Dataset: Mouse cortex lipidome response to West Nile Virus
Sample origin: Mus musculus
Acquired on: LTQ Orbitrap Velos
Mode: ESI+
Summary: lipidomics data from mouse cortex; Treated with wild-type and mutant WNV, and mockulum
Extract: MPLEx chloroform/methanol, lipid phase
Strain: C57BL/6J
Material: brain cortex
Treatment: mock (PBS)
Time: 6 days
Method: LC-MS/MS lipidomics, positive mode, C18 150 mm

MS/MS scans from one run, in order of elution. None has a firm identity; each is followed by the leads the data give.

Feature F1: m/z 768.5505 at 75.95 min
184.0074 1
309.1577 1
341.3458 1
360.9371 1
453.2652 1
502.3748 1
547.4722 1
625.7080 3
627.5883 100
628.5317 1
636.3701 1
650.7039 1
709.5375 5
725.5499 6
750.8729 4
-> Ion formula probably C43H79NO8P+.
Peak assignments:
  725.5499 C42H78O7P+ loss of HNCO

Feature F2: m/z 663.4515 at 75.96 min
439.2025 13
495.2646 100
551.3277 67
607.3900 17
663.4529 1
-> Likely Tris(2,4-di-tert-butylphenyl)phosphate, CC(C)(C)c1ccc(OP(=O)(Oc2ccc(C(C)(C)C)cc2C(C)(C)C)Oc2ccc(C(C)(C)C)cc2C(C)(C)C)c(C(C)(C)C)c1 (C42H63O4P, [M+H]+). Likely class: Organic phosphoric acids and derivatives. Estimated probability 0.80.
Ranked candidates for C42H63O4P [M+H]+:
  80% Tris(2,4-di-tert-butylphenyl)phosphate, CC(C)(C)c1ccc(OP(=O)(Oc2ccc(C(C)(C)C)cc2C(C)(C)C)Oc2ccc(C(C)(C)C)cc2C(C)(C)C)c(C(C)(C)C)c1
  4% tris(3,5-ditert-butylphenyl) phosphate, CC(C)(C)c1cc(OP(=O)(Oc2cc(C(C)(C)C)cc(C(C)(C)C)c2)Oc2cc(C(C)(C)C)cc(C(C)(C)C)c2)cc(C(C)(C)C)c1
  16% something else
Peak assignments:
  439.2025 C26H32O4P+
  495.2646 C30H40O4P+
  551.3277 C34H48O4P+
  607.3900 C38H56O4P+ loss of C4H8
  663.4529 C42H64O4P+ (precursor)

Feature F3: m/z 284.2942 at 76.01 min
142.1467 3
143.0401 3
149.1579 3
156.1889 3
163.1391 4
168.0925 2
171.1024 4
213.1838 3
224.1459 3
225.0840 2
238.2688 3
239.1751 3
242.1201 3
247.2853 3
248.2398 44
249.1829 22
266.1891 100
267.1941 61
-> Ion formula probably C18H38NO+. Some main peaks are unassigned, so the spectrum may be mixed.

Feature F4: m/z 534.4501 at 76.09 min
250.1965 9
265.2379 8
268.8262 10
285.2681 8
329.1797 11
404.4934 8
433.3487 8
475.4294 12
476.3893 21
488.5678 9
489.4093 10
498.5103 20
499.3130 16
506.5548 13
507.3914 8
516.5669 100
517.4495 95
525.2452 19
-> Ion formula probably C33H60NO4+.

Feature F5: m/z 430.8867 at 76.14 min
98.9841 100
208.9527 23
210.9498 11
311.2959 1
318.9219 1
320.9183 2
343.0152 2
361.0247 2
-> Likely inorganic or metal-containing ion. Estimated probability 0.80.

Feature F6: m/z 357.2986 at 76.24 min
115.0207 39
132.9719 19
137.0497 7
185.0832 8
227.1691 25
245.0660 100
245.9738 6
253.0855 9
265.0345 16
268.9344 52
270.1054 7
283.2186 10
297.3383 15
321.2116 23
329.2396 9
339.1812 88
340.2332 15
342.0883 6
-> Ion formula probably C21H41O4+. A better scan would help confirm this. Some main peaks are unassigned, so the spectrum may be mixed.

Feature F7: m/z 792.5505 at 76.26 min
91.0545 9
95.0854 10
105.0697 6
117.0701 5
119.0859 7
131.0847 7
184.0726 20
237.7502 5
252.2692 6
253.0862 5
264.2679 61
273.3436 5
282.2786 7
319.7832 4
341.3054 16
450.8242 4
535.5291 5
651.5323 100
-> The ion is C45H79NO8P+. Estimated probability 1.00.
Peak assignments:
  91.0545 C7H7+
  95.0854 C7H11+
  105.0697 C8H9+
  117.0701 C9H9+
  119.0859 C9H11+
  131.0847 C10H11+
  184.0726 C5H15NO4P+
  252.2692 C17H34N+
  253.0862 C16H13O3+
  264.2679 C18H34N+
  282.2786 C18H36NO+
  341.3054 C21H41O3+

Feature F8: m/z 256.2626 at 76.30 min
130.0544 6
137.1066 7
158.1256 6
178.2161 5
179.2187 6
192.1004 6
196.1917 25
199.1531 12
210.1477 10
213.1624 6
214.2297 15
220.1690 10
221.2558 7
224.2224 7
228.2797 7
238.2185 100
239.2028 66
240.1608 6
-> Ion formula probably C16H34NO+. A better scan would help confirm this. Some main peaks are unassigned, so the spectrum may be mixed.

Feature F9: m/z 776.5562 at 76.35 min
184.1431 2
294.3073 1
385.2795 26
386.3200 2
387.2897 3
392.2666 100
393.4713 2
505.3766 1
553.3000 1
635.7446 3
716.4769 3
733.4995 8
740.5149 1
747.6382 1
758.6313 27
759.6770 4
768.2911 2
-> The ion is C45H79NO7P+. Likely class: Glycerophospholipids. A better scan would help confirm this. Estimated probability 0.93.

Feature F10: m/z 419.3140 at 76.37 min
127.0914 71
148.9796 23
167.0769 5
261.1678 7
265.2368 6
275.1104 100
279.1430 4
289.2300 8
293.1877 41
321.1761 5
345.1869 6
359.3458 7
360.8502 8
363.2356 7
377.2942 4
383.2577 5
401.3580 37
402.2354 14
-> Ion formula probably C26H43O4+. A better scan would help confirm this. Some main peaks are unassigned, so the spectrum may be mixed.

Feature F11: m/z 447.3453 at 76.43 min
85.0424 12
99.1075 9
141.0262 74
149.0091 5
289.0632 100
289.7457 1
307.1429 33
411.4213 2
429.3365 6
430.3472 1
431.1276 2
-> Ion formula probably C28H47O4+. Another ion of the same compound would help confirm this. Some main peaks are unassigned, so the spectrum may be mixed.

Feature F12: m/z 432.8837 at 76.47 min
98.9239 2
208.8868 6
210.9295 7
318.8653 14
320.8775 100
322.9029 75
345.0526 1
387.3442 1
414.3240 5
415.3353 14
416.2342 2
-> Likely inorganic or metal-containing ion. Estimated probability 0.65.

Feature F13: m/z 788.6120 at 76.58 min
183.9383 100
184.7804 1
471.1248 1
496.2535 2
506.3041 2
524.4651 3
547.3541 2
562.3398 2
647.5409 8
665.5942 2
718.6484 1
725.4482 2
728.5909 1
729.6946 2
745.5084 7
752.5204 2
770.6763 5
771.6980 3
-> Ion formula probably C44H87NO8P+. A better scan would help confirm this.

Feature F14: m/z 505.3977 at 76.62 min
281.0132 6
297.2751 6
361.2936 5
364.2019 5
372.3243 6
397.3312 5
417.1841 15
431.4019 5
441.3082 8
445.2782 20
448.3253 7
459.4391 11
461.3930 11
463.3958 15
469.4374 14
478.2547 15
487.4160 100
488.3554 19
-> Ion formula probably C30H53N2O4+. A better scan would help confirm this. Some main peaks are unassigned, so the spectrum may be mixed.

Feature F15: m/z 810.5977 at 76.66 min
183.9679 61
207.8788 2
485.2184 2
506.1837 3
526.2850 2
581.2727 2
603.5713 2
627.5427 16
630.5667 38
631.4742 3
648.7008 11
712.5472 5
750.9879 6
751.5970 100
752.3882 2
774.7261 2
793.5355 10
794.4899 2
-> Ion formula probably C46H85NO8P+.

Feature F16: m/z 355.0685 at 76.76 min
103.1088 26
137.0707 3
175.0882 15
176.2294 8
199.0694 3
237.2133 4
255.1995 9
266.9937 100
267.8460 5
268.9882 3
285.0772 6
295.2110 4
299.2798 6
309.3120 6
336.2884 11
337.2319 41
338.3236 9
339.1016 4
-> Likely siloxane background ion. A better scan would help confirm this. Estimated probability 0.93.

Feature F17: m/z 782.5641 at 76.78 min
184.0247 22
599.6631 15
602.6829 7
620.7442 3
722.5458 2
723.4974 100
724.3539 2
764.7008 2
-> Ion formula probably C42H82NNaO8P+.

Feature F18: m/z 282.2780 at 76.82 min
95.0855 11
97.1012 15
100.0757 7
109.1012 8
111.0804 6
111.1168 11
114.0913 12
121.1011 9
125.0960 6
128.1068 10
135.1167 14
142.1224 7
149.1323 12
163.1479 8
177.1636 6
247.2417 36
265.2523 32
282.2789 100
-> A weak lead: FA 18:1 amide, C18H35NO, [M+H]+. Estimated probability 0.50.
Peak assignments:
  95.0855 C7H11+
  97.1012 C7H13+
  100.0757 C5H10NO+
  109.1012 C8H13+
  111.0804 C7H11O+
  111.1168 C8H15+
  114.0913 C6H12NO+
  121.1011 C9H13+
  125.0960 C8H13O+
  128.1068 C7H14NO+
  135.1167 C10H15+
  142.1224 C8H16NO+
  149.1323 C11H17+
  247.2417 C18H31+ loss of H2O + NH3
  265.2523 C18H33O+ loss of NH3
  282.2789 C18H36NO+ (precursor)

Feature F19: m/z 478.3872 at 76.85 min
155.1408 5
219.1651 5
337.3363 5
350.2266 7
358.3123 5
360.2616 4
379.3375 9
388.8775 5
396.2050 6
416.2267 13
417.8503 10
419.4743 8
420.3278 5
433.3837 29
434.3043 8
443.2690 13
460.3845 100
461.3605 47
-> Ion formula probably C29H52NO4+.

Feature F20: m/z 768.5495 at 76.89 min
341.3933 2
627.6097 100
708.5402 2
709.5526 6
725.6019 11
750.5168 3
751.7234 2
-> Ion formula probably C43H79NO8P+. Some main peaks are unassigned, so the spectrum may be mixed.

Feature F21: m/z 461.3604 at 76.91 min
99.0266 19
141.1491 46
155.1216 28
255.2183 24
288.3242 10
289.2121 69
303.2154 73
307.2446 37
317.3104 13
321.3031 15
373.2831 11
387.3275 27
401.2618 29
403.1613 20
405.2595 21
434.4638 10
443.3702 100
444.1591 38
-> Ion formula probably C29H49O4+. A better scan would help confirm this. Some main peaks are unassigned, so the spectrum may be mixed.

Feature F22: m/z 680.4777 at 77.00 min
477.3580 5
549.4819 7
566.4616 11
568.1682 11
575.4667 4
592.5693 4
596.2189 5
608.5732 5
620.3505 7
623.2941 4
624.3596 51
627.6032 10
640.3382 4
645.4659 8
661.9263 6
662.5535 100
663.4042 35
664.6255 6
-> Ion formula probably C42H67NO4P+. Another ion of the same compound would help confirm this. Some main peaks are unassigned, so the spectrum may be mixed.

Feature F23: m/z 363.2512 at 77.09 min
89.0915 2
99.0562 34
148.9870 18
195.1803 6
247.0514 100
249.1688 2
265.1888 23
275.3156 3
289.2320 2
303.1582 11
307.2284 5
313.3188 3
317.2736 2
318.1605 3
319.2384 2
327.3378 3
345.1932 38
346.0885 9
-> Ion formula probably C22H35O4+. A better scan would help confirm this. Some main peaks are unassigned, so the spectrum may be mixed.

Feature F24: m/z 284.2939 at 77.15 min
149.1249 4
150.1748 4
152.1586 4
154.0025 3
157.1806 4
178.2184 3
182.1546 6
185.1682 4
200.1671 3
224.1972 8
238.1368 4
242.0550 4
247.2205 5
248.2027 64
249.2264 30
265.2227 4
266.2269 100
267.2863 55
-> Ion formula probably C18H38NO+. Some main peaks are unassigned, so the spectrum may be mixed.

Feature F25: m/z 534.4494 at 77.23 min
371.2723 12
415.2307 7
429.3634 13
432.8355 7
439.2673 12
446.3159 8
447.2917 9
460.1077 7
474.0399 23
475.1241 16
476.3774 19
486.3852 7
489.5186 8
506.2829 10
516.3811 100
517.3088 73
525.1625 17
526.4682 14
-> Ion formula probably C33H60NO4+. A better scan would help confirm this. Some main peaks are unassigned, so the spectrum may be mixed.
